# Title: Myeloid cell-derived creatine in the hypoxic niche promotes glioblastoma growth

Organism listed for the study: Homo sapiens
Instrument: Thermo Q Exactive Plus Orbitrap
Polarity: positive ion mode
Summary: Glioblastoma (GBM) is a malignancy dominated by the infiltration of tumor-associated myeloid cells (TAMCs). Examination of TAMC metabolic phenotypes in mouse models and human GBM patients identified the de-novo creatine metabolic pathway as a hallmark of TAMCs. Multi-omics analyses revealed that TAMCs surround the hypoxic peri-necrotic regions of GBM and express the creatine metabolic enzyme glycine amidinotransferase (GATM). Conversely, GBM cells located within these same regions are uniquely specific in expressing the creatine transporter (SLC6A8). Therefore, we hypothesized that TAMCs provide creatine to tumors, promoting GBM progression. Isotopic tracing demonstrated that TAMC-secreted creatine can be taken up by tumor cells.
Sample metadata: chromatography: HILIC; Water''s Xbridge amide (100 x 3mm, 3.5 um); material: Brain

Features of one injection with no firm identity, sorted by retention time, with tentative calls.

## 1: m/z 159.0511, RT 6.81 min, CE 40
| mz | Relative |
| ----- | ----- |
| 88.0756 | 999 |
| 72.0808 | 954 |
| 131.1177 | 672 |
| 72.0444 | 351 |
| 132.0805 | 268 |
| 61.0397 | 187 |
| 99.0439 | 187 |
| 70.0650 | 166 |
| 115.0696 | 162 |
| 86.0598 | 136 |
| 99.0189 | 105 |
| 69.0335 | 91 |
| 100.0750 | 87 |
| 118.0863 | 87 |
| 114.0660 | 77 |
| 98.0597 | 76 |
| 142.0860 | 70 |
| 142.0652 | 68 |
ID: Best ion formula, uncertain: C4H7N4O3+. The call may need more than this one scan. Some main peaks are unassigned, so the spectrum may be mixed. The spectrum may be mixed.

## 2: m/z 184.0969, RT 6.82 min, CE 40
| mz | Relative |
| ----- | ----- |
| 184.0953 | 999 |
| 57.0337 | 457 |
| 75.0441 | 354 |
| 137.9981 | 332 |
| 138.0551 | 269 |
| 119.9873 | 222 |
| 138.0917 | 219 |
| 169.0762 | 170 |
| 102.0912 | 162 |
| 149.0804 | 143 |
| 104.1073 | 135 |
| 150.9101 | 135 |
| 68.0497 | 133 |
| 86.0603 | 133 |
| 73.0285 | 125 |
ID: Best ion formula, uncertain: C9H14NO3+. The spectrum may be mixed.
Annotated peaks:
- 184.0953: precursor
- 138.0917: C8H12NO+
- 138.0551: C7H8NO2+
- 102.0912: C5H12NO+
- 86.0603: C4H8NO+
- 75.0441: C3H7O2+
- 73.0285: C3H5O2+
- 68.0497: C4H6N+
- 57.0337: C3H5O+

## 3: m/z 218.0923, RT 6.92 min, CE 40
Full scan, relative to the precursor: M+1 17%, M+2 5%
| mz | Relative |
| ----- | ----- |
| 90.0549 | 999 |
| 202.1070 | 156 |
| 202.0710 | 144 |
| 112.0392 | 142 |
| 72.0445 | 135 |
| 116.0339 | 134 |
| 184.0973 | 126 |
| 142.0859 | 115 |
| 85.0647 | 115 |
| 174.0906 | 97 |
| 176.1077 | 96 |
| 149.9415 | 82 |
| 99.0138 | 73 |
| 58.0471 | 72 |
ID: Formula candidates: C11H12N3O2+ 0.86. Top candidate: [M+H]+ of C11H11N3O2. Assuming C11H12N3O2+: fragments: 112.0392 C5H6NO2+, 90.0549 C3H8NO2+, 85.0647 C5H9O+, 72.0445 C3H6NO+.

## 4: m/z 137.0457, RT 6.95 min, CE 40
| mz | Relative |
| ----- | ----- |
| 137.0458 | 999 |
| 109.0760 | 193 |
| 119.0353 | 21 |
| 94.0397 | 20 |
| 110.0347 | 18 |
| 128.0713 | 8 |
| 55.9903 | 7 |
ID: C5H5N4O+; most likely C5H4N4O as [M+H]+. No structure assigned. The spectrum may be mixed.

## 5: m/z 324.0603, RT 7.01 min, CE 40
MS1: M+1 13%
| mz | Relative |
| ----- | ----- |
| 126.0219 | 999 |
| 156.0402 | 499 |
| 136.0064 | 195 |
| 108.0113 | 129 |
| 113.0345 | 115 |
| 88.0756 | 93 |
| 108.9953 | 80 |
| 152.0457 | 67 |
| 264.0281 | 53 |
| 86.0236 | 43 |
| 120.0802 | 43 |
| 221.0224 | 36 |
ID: Low-mass fragments fit 152.0457 C6H6N3O2+, 113.0345 C4H5N2O2+, 88.0756 C4H10NO+.

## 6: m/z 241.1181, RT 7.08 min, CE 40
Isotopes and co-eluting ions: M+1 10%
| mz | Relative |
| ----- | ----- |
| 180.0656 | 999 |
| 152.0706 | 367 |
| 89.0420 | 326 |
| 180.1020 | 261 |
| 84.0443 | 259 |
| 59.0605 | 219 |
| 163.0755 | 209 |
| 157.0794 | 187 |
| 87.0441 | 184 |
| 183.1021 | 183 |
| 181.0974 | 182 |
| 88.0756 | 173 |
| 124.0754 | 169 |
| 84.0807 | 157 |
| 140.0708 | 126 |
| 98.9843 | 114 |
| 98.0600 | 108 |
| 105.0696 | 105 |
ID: Best ion formula, uncertain: C11H17N2O4+.
Annotated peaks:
- 183.1021: C10H15O3+
- 181.0974: C9H13N2O2+
- 180.1020: C10H14NO2+
- 180.0656: C9H10NO3+
- 163.0755: C10H11O2+
- 152.0706: C8H10NO2+
- 140.0708: C7H10NO2+
- 124.0754: C7H10NO+
- 105.0696: C8H9+
- 98.0600: C5H8NO+
- 88.0756: C4H10NO+
- 87.0441: C4H7O2+
- 84.0807: C5H10N+
- 84.0443: C4H6NO+
- 59.0605: C2H7N2+

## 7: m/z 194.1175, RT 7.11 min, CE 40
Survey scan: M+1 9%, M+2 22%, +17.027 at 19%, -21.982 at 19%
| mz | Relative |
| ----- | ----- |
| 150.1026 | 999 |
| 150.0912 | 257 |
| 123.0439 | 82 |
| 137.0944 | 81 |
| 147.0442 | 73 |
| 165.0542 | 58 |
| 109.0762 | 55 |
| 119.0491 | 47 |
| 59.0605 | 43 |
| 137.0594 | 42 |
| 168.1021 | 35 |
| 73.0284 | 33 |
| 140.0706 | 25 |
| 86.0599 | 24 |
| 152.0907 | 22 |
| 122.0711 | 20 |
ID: Ion formula C11H16NO2+; adduct and structure open.

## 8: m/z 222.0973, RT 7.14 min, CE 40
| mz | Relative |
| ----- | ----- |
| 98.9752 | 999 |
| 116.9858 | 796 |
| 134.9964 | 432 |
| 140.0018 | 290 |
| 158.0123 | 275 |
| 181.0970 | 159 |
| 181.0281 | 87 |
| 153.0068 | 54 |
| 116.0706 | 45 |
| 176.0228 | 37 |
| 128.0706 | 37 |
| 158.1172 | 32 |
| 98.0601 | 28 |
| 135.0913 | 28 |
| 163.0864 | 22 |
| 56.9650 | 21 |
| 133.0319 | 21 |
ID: Best ion formula, uncertain: C8H16NO6+. The call may need more than this one scan. Some main peaks are unassigned, so the spectrum may be mixed. The spectrum may be mixed.

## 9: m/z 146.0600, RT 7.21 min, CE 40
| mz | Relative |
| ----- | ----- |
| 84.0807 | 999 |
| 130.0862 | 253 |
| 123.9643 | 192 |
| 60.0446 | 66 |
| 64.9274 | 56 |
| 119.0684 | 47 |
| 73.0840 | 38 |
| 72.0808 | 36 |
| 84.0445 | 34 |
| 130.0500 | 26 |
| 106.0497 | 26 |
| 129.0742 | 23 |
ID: Ion formula C9H8NO+; adduct and structure open. May be an in-source fragment. Some main peaks are unassigned, so the spectrum may be mixed. The spectrum may be mixed.

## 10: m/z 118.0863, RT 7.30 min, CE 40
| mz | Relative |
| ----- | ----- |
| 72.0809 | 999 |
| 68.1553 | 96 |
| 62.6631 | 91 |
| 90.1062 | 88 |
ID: Ion formula C5H12NO2+; adduct and structure open. This scan alone may not settle the call. The spectrum may be mixed.
Annotated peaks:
- 72.0809: C4H10N+

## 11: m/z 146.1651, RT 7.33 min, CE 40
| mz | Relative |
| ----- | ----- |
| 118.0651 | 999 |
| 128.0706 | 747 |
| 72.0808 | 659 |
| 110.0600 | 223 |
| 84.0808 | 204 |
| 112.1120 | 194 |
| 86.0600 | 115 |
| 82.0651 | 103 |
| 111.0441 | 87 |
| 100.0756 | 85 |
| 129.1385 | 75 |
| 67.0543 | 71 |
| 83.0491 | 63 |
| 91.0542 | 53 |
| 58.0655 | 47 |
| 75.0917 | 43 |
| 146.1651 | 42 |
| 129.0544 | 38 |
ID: Ion formula C7H20N3+; adduct and structure open. Some main peaks are unassigned, so the spectrum may be mixed. The spectrum may be mixed.

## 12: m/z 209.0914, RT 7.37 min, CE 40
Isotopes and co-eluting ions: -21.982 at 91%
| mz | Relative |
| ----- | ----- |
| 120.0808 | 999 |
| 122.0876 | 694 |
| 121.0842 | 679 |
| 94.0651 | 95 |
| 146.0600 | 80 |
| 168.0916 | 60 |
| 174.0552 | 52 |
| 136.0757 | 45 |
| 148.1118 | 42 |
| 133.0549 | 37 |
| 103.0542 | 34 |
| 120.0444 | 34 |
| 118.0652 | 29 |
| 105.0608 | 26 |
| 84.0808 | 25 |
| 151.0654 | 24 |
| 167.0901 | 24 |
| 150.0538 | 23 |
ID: Likely Kynurenine, Nc1ccccc1C(=O)CC(N)C(=O)O (C10H12N2O3, [M+H]+). Some main peaks are unassigned, so the spectrum may be mixed.

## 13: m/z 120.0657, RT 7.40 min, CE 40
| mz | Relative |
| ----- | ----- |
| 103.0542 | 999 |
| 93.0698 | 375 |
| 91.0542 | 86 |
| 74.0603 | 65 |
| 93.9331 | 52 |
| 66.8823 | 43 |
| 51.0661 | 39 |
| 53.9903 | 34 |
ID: Ion formula C4H10NO3+; adduct and structure open. The spectrum may be mixed.

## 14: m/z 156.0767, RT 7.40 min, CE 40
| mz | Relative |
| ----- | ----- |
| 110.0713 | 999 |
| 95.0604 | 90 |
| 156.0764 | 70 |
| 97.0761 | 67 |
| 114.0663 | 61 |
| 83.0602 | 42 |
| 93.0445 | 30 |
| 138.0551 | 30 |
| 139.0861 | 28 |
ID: Likely histidine, NC(Cc1c[nH]cn1)C(=O)O (C6H9N3O2, [M+H]+). Class: Carboxylic acids and derivatives.
Annotated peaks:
- 156.0764: precursor
- 114.0663: C4H8N3O+
- 110.0713: C5H8N3+ histidine immonium
- 97.0761: C5H9N2+
- 95.0604: C5H7N2+
- 83.0602: C4H7N2+
Possible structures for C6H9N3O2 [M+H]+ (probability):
- histidine, NC(Cc1c[nH]cn1)C(=O)O 0.88
- something else 0.12

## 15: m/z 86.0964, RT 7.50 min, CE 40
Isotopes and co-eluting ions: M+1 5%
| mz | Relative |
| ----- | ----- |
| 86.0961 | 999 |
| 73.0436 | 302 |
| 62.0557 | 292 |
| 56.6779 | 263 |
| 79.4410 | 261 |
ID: Best ion formula, uncertain: C5H12N+. May be an in-source fragment. Some main peaks are unassigned, so the spectrum may be mixed.
